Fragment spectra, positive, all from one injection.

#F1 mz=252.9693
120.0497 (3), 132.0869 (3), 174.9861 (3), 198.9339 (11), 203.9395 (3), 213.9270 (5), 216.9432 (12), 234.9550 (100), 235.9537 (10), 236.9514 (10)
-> Likely inorganic or metal-containing ion. (p = 0.80). Retention time: 1.5 min.

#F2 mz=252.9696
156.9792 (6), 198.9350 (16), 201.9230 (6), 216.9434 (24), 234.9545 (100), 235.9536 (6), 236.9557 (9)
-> Likely inorganic or metal-containing ion. (p = 0.80). Retention time: 2.3 min.

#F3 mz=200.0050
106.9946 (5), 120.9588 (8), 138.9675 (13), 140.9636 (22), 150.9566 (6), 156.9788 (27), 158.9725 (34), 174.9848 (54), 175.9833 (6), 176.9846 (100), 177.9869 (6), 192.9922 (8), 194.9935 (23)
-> Likely inorganic or metal-containing ion. (p = 0.80). Retention time: 1.8 min.

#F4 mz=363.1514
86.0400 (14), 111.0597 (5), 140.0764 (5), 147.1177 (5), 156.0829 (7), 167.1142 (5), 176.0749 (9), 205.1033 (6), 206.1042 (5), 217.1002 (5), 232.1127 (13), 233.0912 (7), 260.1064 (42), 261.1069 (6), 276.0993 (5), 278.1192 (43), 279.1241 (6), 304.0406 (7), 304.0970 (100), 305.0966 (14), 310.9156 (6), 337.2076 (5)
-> Tentative composition C16H24N2NaO6+. Another ion of the same compound would help confirm this. Much of the strong signal is not assigned to this ion. Retention time: 2.5 min.

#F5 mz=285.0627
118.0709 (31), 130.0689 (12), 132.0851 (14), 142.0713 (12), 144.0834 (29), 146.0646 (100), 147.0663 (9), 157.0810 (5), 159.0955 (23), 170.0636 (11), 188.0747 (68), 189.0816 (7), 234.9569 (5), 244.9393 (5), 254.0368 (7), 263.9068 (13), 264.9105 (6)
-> Tentative composition C11H14N2O5P+. Much of the strong signal is not assigned to this ion. Retention time: 1.5 min.

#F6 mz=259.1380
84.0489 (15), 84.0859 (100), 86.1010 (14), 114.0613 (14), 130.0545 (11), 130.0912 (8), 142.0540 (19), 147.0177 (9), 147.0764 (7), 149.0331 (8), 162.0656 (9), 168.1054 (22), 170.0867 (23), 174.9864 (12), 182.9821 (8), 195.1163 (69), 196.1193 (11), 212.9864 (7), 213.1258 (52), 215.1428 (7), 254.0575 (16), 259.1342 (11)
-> Low-mass fragments fit 147.0764 C5H11N2O3+. Retention time: 0.5 min.

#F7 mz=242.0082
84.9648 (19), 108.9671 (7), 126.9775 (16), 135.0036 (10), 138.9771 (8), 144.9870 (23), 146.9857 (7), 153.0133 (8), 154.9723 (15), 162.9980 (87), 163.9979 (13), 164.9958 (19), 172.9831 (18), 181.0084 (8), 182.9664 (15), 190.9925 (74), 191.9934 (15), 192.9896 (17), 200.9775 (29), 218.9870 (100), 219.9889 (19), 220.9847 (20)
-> Likely inorganic or metal-containing ion. (p = 0.80). Retention time: 0.3 min.

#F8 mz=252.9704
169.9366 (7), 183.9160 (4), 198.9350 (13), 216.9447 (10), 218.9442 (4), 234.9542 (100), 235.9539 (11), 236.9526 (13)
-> Likely inorganic or metal-containing ion. (p = 0.80). Retention time: 1.7 min.

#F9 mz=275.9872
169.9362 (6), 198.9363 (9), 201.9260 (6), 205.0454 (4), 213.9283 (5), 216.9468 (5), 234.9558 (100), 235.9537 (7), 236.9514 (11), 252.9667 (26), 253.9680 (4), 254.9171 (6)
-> Likely inorganic or metal-containing ion. (p = 0.80). Retention time: 0.1 min.

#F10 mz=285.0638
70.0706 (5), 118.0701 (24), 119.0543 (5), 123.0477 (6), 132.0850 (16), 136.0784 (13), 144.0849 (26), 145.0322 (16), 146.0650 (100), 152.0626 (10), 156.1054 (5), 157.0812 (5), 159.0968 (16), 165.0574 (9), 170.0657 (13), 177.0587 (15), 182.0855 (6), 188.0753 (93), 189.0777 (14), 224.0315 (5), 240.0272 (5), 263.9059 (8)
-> Tentative composition C11H14N2O5P+. This scan alone may not settle the call. Much of the strong signal is not assigned to this ion. Retention time: 1.0 min.

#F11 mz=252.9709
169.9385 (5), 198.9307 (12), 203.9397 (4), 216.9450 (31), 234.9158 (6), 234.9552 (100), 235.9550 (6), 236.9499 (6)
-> Likely inorganic or metal-containing ion. (p = 0.80). Retention time: 1.5 min.

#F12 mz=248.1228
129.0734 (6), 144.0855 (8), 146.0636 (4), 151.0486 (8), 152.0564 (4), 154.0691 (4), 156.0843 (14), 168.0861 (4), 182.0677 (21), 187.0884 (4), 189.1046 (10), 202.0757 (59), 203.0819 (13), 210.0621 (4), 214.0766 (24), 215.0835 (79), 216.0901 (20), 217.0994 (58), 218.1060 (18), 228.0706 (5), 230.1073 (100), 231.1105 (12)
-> Likely metal adduct ion. (p = 0.51). Retention time: 2.7 min.

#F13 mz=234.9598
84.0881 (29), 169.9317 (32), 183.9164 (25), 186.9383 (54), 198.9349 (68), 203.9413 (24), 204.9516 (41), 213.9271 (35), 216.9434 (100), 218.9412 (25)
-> Likely inorganic or metal-containing ion. (p = 0.80). Retention time: 1.7 min.

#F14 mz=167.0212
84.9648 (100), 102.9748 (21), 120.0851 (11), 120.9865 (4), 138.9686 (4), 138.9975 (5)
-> Likely inorganic or metal-containing ion. (p = 0.80). Retention time: 1.7 min.

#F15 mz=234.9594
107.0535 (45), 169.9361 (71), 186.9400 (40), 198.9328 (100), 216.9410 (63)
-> Likely inorganic or metal-containing ion. This scan alone may not settle the call. (p = 0.77). Retention time: 2.2 min.

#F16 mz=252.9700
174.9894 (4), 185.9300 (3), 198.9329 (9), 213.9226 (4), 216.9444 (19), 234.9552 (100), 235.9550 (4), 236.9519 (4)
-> Likely inorganic or metal-containing ion. (p = 0.80). Retention time: 2.3 min.

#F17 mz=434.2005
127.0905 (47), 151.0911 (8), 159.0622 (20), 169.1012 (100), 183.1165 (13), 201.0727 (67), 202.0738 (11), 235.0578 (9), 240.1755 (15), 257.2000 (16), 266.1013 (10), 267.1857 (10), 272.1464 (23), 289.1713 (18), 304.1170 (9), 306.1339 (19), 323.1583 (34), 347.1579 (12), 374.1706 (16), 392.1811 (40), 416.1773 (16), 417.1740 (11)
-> Mass differences fit NH3 to 417.1740, C6H10O5 to 272.1464. Retention time: 1.4 min.

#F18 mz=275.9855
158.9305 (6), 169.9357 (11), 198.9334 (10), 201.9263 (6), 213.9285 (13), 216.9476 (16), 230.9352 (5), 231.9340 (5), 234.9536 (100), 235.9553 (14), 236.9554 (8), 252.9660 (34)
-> Likely inorganic or metal-containing ion. (p = 0.80). Retention time: 0.2 min.

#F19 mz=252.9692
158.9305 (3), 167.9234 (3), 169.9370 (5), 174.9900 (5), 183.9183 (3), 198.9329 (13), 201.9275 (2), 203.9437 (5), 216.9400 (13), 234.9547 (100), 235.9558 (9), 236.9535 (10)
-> Likely inorganic or metal-containing ion. (p = 0.80). Retention time: 0.1 min.

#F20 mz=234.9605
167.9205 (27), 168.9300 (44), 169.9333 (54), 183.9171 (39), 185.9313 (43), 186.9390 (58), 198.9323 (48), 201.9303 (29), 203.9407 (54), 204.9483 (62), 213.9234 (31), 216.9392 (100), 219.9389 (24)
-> Likely inorganic or metal-containing ion. (p = 0.80). Retention time: 0.0 min.

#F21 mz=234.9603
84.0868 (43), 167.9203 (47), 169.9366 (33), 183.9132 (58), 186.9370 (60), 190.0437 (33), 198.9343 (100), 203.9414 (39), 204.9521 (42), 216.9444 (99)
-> Likely inorganic or metal-containing ion. (p = 0.80). Retention time: 1.9 min.

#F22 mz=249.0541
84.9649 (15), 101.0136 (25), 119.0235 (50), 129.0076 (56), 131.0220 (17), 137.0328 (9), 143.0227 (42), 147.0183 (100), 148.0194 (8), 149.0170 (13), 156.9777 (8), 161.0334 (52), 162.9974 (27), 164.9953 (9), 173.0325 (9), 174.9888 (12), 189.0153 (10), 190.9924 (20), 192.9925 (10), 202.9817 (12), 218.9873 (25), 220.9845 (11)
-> Probably not a sample metabolite as such: calcium adduct ion, CaC11H14N2Cl+. (p = 0.58). Retention time: 0.4 min.

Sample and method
Sample origin: Mus musculus
Mass spectrometer: impact
Study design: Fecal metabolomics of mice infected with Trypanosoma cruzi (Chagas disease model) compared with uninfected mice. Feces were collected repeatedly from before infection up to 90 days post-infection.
Extract: 50% methanol
Health: Chagas disease (infected)
Time: day 35 post-infection
Method: LC-MS C18 positive ESI, maXis Impact
Latitude and longitude as deposited: 32.84 N, 117.26 W
Infection phase: post
Material: feces
Treatment: Trypanosoma cruzi infection (CL+Luc)
